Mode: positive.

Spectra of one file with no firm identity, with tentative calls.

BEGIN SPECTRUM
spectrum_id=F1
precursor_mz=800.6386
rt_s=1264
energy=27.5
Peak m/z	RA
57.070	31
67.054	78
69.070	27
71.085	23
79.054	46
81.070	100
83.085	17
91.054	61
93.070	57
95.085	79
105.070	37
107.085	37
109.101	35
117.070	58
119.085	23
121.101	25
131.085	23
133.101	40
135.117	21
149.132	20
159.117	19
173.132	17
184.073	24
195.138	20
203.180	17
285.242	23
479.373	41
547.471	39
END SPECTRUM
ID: By mass alone: 173.132 C13H17+, 159.117 C12H15+, 149.132 C11H17+, 135.117 C10H15+, 133.101 C10H13+, 131.085 C10H11+, 119.085 C9H11+, 117.070 C9H9+, 109.101 C8H13+, 107.085 C8H11+, 105.070 C8H9+, 95.085 C7H11+, 93.070 C7H9+, 91.054 C7H7+, 83.085 C6H11+, 81.070 C6H9+, 79.054 C6H7+, 71.085 C5H11+, 69.070 C5H9+, 67.054 C5H7+, 57.070 C4H9+. Possible markers: 91.054 (benzyl or tropylium).

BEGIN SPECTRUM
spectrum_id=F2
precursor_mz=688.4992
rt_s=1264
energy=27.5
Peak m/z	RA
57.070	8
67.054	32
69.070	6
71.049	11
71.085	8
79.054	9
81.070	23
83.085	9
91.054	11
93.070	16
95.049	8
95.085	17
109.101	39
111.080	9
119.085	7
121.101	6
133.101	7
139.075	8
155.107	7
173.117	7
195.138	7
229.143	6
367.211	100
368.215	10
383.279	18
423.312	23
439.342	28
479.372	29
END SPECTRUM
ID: Candidate ion formulas, none certain: C37H70NO10+ 0.70. Top candidate: [M+NH4]+ of C37H66O10. Under C37H70NO10+: fragments: 479.372 C29H51O5+, 439.342 C26H47O5+, 383.279 C22H39O5+, 367.211 C20H31O6+, 229.143 C12H21O4+, 195.138 C12H19O2+, 173.117 C9H17O3+, 155.107 C9H15O2+, 139.075 C8H11O2+, 133.101 C10H13+, 119.085 C9H11+, 111.080 C7H11O+, 109.101 C8H13+, 95.085 C7H11+, 95.049 C6H7O+, 93.070 C7H9+, 91.054 C7H7+, 83.085 C6H11+, 81.070 C6H9+, 79.054 C6H7+, 71.085 C5H11+, 71.049 C4H7O+, 69.070 C5H9+, 67.054 C5H7+, 57.070 C4H9+.

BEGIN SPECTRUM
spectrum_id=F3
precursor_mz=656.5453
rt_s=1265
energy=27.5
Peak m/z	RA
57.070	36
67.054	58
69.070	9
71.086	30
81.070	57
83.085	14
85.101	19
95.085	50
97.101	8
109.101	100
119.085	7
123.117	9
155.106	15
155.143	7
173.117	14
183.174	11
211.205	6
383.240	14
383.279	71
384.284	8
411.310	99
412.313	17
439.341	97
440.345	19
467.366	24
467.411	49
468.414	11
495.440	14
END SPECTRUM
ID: Ion formula probably C38H74NO7+.
Peaks:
- m/z 57.070 C4H9+
- m/z 67.054 C5H7+
- m/z 69.070 C5H9+
- m/z 71.086 C5H11+
- m/z 81.070 C6H9+
- m/z 83.085 C6H11+
- m/z 85.101 C6H13+
- m/z 95.085 C7H11+
- m/z 97.101 C7H13+
- m/z 109.101 C8H13+
- m/z 119.085 C9H11+
- m/z 155.106 C9H15O2+
- m/z 155.143 C10H19O+
- m/z 173.117 C9H17O3+
- m/z 183.174 C12H23O+
- m/z 211.205 C14H27O+
- m/z 383.279 C22H39O5+
- m/z 411.310 C24H43O5+
- m/z 439.341 C26H47O5+
- m/z 495.440 C31H59O4+ (C7H15NO3 lost)

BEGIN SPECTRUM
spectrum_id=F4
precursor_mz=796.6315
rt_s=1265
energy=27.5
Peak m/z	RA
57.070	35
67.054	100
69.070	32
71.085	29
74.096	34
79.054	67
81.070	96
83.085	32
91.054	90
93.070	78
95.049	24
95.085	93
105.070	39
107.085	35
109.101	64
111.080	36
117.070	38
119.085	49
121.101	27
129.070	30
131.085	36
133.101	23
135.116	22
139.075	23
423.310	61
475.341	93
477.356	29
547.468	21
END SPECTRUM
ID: By mass alone: 139.075 C8H11O2+, 135.116 C10H15+, 133.101 C10H13+, 131.085 C10H11+, 129.070 C10H9+, 119.085 C9H11+, 117.070 C9H9+, 111.080 C7H11O+, 109.101 C8H13+, 107.085 C8H11+, 105.070 C8H9+, 95.085 C7H11+, 95.049 C6H7O+, 93.070 C7H9+, 91.054 C7H7+, 83.085 C6H11+, 81.070 C6H9+, 79.054 C6H7+, 74.096 C4H12N+, 71.085 C5H11+, 69.070 C5H9+, 67.054 C5H7+, 57.070 C4H9+. Possible markers: 91.054 (benzyl or tropylium).

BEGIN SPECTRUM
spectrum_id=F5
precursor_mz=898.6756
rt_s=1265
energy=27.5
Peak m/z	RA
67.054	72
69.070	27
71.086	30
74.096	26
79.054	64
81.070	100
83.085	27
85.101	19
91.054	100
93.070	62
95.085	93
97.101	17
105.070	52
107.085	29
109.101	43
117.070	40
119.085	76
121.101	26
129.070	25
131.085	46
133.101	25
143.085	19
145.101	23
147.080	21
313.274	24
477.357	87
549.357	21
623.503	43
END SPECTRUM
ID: By mass alone: 145.101 C11H13+, 143.085 C11H11+, 133.101 C10H13+, 131.085 C10H11+, 129.070 C10H9+, 119.085 C9H11+, 117.070 C9H9+, 109.101 C8H13+, 107.085 C8H11+, 105.070 C8H9+, 97.101 C7H13+, 95.085 C7H11+, 93.070 C7H9+, 91.054 C7H7+, 85.101 C6H13+, 83.085 C6H11+, 81.070 C6H9+, 79.054 C6H7+, 74.096 C4H12N+, 71.086 C5H11+, 69.070 C5H9+, 67.054 C5H7+. Possible markers: 91.054 (benzyl or tropylium).

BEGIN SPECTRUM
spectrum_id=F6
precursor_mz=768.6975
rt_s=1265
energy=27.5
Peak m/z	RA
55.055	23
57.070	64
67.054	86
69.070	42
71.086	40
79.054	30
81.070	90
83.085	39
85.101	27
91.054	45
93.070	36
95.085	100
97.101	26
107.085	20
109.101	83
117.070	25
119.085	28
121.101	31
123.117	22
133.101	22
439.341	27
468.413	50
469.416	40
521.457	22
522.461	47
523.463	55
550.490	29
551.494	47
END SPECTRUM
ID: Ion formula probably C47H92NO6+.

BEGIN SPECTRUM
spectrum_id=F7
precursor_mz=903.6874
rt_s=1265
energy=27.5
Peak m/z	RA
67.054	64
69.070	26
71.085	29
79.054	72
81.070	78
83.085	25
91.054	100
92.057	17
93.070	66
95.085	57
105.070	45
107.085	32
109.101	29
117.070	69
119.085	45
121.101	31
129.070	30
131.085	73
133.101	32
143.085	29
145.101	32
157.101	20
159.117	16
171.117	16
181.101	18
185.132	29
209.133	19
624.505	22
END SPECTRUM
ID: By mass alone: 171.117 C13H15+, 159.117 C12H15+, 157.101 C12H13+, 145.101 C11H13+, 143.085 C11H11+, 133.101 C10H13+, 131.085 C10H11+, 129.070 C10H9+, 119.085 C9H11+, 117.070 C9H9+, 109.101 C8H13+, 107.085 C8H11+, 105.070 C8H9+, 95.085 C7H11+, 93.070 C7H9+, 91.054 C7H7+, 83.085 C6H11+, 81.070 C6H9+, 79.054 C6H7+, 71.085 C5H11+, 69.070 C5H9+, 67.054 C5H7+. Possible markers: 91.054 (benzyl or tropylium).

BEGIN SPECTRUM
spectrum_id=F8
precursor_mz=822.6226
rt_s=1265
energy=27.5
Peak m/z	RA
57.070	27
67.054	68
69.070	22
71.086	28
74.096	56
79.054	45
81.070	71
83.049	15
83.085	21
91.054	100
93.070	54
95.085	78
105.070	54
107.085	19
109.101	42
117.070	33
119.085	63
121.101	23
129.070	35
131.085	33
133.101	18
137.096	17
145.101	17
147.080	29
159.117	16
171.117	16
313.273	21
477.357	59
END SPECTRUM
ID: By mass alone: 171.117 C13H15+, 159.117 C12H15+, 145.101 C11H13+, 137.096 C9H13O+, 133.101 C10H13+, 131.085 C10H11+, 129.070 C10H9+, 119.085 C9H11+, 117.070 C9H9+, 109.101 C8H13+, 107.085 C8H11+, 105.070 C8H9+, 95.085 C7H11+, 93.070 C7H9+, 91.054 C7H7+, 83.085 C6H11+, 83.049 C5H7O+, 81.070 C6H9+, 79.054 C6H7+, 74.096 C4H12N+, 71.086 C5H11+, 69.070 C5H9+, 67.054 C5H7+, 57.070 C4H9+. Possible markers: 91.054 (benzyl or tropylium).

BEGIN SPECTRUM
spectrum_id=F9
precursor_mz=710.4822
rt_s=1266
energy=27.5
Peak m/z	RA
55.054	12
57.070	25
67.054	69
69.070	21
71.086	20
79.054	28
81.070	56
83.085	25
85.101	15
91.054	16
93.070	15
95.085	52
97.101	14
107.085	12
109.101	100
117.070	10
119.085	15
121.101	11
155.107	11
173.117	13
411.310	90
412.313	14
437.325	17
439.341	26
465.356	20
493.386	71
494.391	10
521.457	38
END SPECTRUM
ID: By mass alone: 173.117 C9H17O3+, 155.107 C9H15O2+, 119.085 C9H11+, 117.070 C9H9+, 109.101 C8H13+, 107.085 C8H11+, 97.101 C7H13+, 95.085 C7H11+, 93.070 C7H9+, 91.054 C7H7+, 85.101 C6H13+, 83.085 C6H11+, 81.070 C6H9+, 79.054 C6H7+, 71.086 C5H11+, 69.070 C5H9+, 67.054 C5H7+, 57.070 C4H9+, 55.054 C4H7+. Possible markers: 91.054 (benzyl or tropylium).

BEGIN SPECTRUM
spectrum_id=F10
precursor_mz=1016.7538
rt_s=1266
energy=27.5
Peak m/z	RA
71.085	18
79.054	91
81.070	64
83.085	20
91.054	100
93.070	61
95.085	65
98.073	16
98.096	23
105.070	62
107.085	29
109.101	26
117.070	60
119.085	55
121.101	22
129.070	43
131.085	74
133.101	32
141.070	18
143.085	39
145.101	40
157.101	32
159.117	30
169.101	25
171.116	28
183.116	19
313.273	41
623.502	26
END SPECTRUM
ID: By mass alone: 171.116 C13H15+, 169.101 C13H13+, 159.117 C12H15+, 157.101 C12H13+, 145.101 C11H13+, 143.085 C11H11+, 141.070 C11H9+, 133.101 C10H13+, 131.085 C10H11+, 129.070 C10H9+, 119.085 C9H11+, 117.070 C9H9+, 109.101 C8H13+, 107.085 C8H11+, 105.070 C8H9+, 98.096 C6H12N+, 95.085 C7H11+, 93.070 C7H9+, 91.054 C7H7+, 83.085 C6H11+, 81.070 C6H9+, 79.054 C6H7+, 71.085 C5H11+. Possible markers: 91.054 (benzyl or tropylium).

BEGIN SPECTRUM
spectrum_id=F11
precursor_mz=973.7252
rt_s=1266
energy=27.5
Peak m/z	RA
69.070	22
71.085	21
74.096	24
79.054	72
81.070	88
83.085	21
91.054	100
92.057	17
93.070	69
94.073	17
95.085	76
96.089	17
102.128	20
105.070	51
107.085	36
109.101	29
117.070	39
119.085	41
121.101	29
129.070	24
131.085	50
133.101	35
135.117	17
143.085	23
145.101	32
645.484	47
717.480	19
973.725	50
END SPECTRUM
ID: Ion formula probably C63H98NaO6+.
Peaks:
- m/z 69.070 C5H9+
- m/z 71.085 C5H11+
- m/z 79.054 C6H7+
- m/z 81.070 C6H9+
- m/z 83.085 C6H11+
- m/z 91.054 C7H7+
- m/z 93.070 C7H9+
- m/z 95.085 C7H11+
- m/z 105.070 C8H9+
- m/z 107.085 C8H11+
- m/z 109.101 C8H13+
- m/z 117.070 C9H9+
- m/z 119.085 C9H11+
- m/z 129.070 C10H9+
- m/z 131.085 C10H11+
- m/z 133.101 C10H13+
- m/z 135.117 C10H15+
- m/z 143.085 C11H11+
- m/z 145.101 C11H13+
- m/z 645.484 C41H66NaO4+
- m/z 973.725 C63H98NaO6+ (precursor)

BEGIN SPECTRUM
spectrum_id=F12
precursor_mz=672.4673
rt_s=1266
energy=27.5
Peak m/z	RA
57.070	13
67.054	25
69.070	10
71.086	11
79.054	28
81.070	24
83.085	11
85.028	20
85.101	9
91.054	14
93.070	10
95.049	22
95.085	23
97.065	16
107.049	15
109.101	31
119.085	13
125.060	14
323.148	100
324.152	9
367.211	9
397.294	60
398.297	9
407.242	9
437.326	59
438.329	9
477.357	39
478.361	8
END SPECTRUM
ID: Ion formula probably C36H66NO10+. (p = 0.53).
Peaks:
- m/z 57.070 C4H9+
- m/z 67.054 C5H7+
- m/z 69.070 C5H9+
- m/z 71.086 C5H11+
- m/z 79.054 C6H7+
- m/z 81.070 C6H9+
- m/z 83.085 C6H11+
- m/z 85.028 C4H5O2+
- m/z 85.101 C6H13+
- m/z 91.054 C7H7+
- m/z 93.070 C7H9+
- m/z 95.049 C6H7O+
- m/z 95.085 C7H11+
- m/z 97.065 C6H9O+
- m/z 107.049 C7H7O+
- m/z 109.101 C8H13+
- m/z 119.085 C9H11+
- m/z 125.060 C7H9O2+
- m/z 323.148 C17H23O6+
- m/z 367.211 C20H31O6+
- m/z 397.294 C23H41O5+
- m/z 437.326 C26H45O5+
- m/z 477.357 C29H49O5+ (C7H17NO5 lost)
Ranked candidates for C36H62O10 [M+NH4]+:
- CC(CCC(O)C(C)(C)O)C1C(O)CC2(C)C3CC(O)C4C(C)(C)C(OC5OC(CO)C(O)C(O)C5O)CCC45CC35CCC12C, p=0.22
- other, p=0.78

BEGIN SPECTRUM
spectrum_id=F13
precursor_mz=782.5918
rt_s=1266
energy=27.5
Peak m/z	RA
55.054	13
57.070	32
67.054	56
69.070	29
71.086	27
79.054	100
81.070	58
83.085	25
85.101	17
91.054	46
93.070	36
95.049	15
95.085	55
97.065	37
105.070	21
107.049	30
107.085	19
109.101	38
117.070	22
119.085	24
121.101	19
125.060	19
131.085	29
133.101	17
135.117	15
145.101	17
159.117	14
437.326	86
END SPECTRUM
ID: By mass alone: 159.117 C12H15+, 145.101 C11H13+, 135.117 C10H15+, 133.101 C10H13+, 131.085 C10H11+, 125.060 C7H9O2+, 119.085 C9H11+, 117.070 C9H9+, 109.101 C8H13+, 107.085 C8H11+, 107.049 C7H7O+, 105.070 C8H9+, 97.065 C6H9O+, 95.085 C7H11+, 95.049 C6H7O+, 93.070 C7H9+, 91.054 C7H7+, 85.101 C6H13+, 83.085 C6H11+, 81.070 C6H9+, 79.054 C6H7+, 71.086 C5H11+, 69.070 C5H9+, 67.054 C5H7+, 57.070 C4H9+, 55.054 C4H7+. Possible markers: 91.054 (benzyl or tropylium).

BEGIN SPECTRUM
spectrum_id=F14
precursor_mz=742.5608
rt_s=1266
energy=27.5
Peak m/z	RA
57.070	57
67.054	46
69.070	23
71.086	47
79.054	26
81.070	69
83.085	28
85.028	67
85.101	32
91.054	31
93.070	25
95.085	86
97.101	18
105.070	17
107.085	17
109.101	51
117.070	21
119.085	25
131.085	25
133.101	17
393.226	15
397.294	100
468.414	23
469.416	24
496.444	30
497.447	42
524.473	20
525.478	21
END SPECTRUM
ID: By mass alone: 133.101 C10H13+, 131.085 C10H11+, 119.085 C9H11+, 117.070 C9H9+, 109.101 C8H13+, 107.085 C8H11+, 105.070 C8H9+, 97.101 C7H13+, 95.085 C7H11+, 93.070 C7H9+, 91.054 C7H7+, 85.101 C6H13+, 85.028 C4H5O2+, 83.085 C6H11+, 81.070 C6H9+, 79.054 C6H7+, 71.086 C5H11+, 69.070 C5H9+, 67.054 C5H7+, 57.070 C4H9+. Possible markers: 91.054 (benzyl or tropylium).

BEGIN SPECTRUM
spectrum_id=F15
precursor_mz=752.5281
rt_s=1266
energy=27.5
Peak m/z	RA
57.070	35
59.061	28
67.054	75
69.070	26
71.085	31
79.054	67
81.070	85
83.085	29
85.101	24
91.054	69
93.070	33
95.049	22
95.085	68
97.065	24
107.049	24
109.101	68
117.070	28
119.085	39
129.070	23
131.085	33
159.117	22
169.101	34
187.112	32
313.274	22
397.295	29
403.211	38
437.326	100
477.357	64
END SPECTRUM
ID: By mass alone: 169.101 C13H13+, 159.117 C12H15+, 131.085 C10H11+, 129.070 C10H9+, 119.085 C9H11+, 117.070 C9H9+, 109.101 C8H13+, 107.049 C7H7O+, 97.065 C6H9O+, 95.085 C7H11+, 95.049 C6H7O+, 93.070 C7H9+, 91.054 C7H7+, 85.101 C6H13+, 83.085 C6H11+, 81.070 C6H9+, 79.054 C6H7+, 71.085 C5H11+, 69.070 C5H9+, 67.054 C5H7+, 59.061 C2H7N2+, 57.070 C4H9+. Possible markers: 91.054 (benzyl or tropylium). Candidate ion formulas, none certain: C42H74NO10+ 0.16; C40H75NNaO10+ 0.09.

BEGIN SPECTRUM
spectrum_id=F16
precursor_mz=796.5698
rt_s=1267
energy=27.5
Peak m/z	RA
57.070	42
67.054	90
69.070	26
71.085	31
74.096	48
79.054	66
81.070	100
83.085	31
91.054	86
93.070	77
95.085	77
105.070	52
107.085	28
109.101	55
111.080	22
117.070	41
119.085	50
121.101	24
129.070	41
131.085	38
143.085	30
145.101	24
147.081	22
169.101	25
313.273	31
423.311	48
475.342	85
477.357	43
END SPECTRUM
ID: By mass alone: 145.101 C11H13+, 143.085 C11H11+, 131.085 C10H11+, 129.070 C10H9+, 119.085 C9H11+, 117.070 C9H9+, 111.080 C7H11O+, 109.101 C8H13+, 107.085 C8H11+, 105.070 C8H9+, 95.085 C7H11+, 93.070 C7H9+, 91.054 C7H7+, 83.085 C6H11+, 81.070 C6H9+, 79.054 C6H7+, 74.096 C4H12N+, 71.085 C5H11+, 69.070 C5H9+, 67.054 C5H7+, 57.070 C4H9+. Possible markers: 91.054 (benzyl or tropylium).

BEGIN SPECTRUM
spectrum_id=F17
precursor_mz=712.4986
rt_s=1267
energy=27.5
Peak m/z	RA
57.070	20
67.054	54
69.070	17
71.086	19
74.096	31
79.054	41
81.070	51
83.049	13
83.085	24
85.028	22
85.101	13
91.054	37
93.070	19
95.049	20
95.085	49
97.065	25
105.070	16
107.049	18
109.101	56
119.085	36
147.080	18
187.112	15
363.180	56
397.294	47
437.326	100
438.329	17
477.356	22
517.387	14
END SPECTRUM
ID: Ion formula probably C39H70NO10+. (p = 0.56).
Peaks:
- m/z 57.070 C4H9+
- m/z 67.054 C5H7+
- m/z 69.070 C5H9+
- m/z 71.086 C5H11+
- m/z 79.054 C6H7+
- m/z 81.070 C6H9+
- m/z 83.049 C5H7O+
- m/z 83.085 C6H11+
- m/z 85.028 C4H5O2+
- m/z 85.101 C6H13+
- m/z 91.054 C7H7+
- m/z 93.070 C7H9+
- m/z 95.049 C6H7O+
- m/z 95.085 C7H11+
- m/z 97.065 C6H9O+
- m/z 105.070 C8H9+
- m/z 107.049 C7H7O+
- m/z 109.101 C8H13+
- m/z 119.085 C9H11+
- m/z 147.080 C10H11O+
- m/z 187.112 C13H15O+
- m/z 363.180 C20H27O6+
- m/z 397.294 C23H41O5+
- m/z 437.326 C26H45O5+
- m/z 477.356 C29H49O5+
- m/z 517.387 C32H53O5+ (C7H17NO5 lost)

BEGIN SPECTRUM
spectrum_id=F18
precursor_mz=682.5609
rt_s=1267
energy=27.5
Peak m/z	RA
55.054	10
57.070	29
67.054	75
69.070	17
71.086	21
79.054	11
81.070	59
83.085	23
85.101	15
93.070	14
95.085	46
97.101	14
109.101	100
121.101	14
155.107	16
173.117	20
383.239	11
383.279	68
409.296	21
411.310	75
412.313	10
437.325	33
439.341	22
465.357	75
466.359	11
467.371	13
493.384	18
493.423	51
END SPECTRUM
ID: Ion formula probably C40H76NO7+.
Peaks:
- m/z 55.054 C4H7+
- m/z 57.070 C4H9+
- m/z 67.054 C5H7+
- m/z 69.070 C5H9+
- m/z 71.086 C5H11+
- m/z 79.054 C6H7+
- m/z 81.070 C6H9+
- m/z 83.085 C6H11+
- m/z 85.101 C6H13+
- m/z 93.070 C7H9+
- m/z 95.085 C7H11+
- m/z 97.101 C7H13+
- m/z 109.101 C8H13+
- m/z 155.107 C9H15O2+
- m/z 173.117 C9H17O3+
- m/z 383.279 C22H39O5+
- m/z 411.310 C24H43O5+
- m/z 437.325 C26H45O5+
- m/z 439.341 C26H47O5+
- m/z 465.357 C28H49O5+
- m/z 467.371 C28H51O5+

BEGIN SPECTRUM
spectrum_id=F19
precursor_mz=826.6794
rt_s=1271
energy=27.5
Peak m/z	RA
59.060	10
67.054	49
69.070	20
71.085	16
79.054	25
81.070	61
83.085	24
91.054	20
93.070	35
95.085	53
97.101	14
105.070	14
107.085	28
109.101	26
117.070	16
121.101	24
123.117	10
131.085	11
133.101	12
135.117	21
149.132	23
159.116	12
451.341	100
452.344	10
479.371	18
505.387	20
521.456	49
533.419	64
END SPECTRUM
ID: By mass alone: 159.116 C12H15+, 149.132 C11H17+, 135.117 C10H15+, 133.101 C10H13+, 131.085 C10H11+, 117.070 C9H9+, 109.101 C8H13+, 107.085 C8H11+, 105.070 C8H9+, 97.101 C7H13+, 95.085 C7H11+, 93.070 C7H9+, 91.054 C7H7+, 83.085 C6H11+, 81.070 C6H9+, 79.054 C6H7+, 71.085 C5H11+, 69.070 C5H9+, 67.054 C5H7+, 59.060 C2H7N2+. Possible markers: 91.054 (benzyl or tropylium).
